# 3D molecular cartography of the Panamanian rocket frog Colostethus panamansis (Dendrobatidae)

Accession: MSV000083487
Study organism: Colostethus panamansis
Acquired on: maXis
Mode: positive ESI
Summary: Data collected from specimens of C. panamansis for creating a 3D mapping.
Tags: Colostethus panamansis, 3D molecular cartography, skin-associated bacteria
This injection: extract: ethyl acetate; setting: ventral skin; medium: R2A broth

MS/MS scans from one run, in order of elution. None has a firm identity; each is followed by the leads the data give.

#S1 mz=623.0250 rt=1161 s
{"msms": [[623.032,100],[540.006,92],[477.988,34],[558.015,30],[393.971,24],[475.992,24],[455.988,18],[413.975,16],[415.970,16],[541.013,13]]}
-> Reads as inorganic or metal-containing ion.

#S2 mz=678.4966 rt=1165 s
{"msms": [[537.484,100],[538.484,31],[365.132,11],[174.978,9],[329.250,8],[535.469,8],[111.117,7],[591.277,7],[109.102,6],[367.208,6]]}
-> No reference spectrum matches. Formula candidates: C36H72NO8S+ 0.11. By mass alone: 111.117 C8H15+, 109.102 C8H13+.

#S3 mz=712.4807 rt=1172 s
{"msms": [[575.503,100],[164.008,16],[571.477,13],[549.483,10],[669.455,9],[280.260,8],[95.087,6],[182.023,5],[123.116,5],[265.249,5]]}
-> Tentatively the lipid PE 32:1 (C37H72NO8P, [M+Na]+). This scan alone may not settle the call.
Assigned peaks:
- 575.503 C35H68NaO4+
- 571.477 C32H69NaO4P+
- 280.260 C16H35NNaO+
- 265.249 C16H34NaO+
- 164.008 C2H8NNaO4P+
- 95.087 C7H11+

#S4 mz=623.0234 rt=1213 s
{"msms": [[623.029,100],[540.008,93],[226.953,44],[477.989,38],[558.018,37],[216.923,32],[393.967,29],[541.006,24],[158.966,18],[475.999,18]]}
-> Reads as inorganic or metal-containing ion. This scan alone may not settle the call.

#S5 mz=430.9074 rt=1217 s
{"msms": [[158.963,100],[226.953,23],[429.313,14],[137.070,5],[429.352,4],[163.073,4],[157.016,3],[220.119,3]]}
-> Reads as inorganic or metal-containing ion.

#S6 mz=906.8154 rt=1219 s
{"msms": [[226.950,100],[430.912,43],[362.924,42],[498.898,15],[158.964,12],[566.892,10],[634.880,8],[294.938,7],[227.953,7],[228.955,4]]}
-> Reads as salt cluster ion (C13H13O26Na14+).

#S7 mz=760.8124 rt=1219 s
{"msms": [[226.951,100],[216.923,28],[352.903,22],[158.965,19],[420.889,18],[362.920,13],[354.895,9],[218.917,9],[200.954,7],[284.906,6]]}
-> Reads as salt cluster ion (C10H10O20ClNa12+).

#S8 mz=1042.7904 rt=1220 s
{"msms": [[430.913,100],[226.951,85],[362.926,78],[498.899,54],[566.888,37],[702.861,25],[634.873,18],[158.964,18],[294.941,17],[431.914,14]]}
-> Reads as salt cluster ion (C15H13O28F3Na15+).

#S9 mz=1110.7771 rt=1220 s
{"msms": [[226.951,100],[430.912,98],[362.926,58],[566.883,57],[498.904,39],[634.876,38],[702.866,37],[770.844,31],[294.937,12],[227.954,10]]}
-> Reads as salt cluster ion (C16H12O28F6Na15+).

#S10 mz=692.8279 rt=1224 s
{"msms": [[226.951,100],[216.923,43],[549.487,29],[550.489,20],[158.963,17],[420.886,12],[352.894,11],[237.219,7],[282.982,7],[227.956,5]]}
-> Reads as inorganic or metal-containing ion.

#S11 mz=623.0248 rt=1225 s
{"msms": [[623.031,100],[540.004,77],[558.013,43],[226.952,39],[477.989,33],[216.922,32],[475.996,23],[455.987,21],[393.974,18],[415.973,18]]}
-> Reads as inorganic or metal-containing ion. This scan alone may not settle the call.

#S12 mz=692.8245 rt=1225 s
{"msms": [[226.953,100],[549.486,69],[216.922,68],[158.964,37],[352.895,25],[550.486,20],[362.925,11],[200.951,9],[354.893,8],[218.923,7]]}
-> Reads as inorganic or metal-containing ion.

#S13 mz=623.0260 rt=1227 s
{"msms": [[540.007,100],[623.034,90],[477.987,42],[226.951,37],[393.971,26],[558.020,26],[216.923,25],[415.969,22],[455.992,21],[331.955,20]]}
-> Reads as inorganic or metal-containing ion.

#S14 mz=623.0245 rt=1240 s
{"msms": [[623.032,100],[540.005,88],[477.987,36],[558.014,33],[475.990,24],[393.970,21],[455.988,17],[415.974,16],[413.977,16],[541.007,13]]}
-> Reads as inorganic or metal-containing ion.
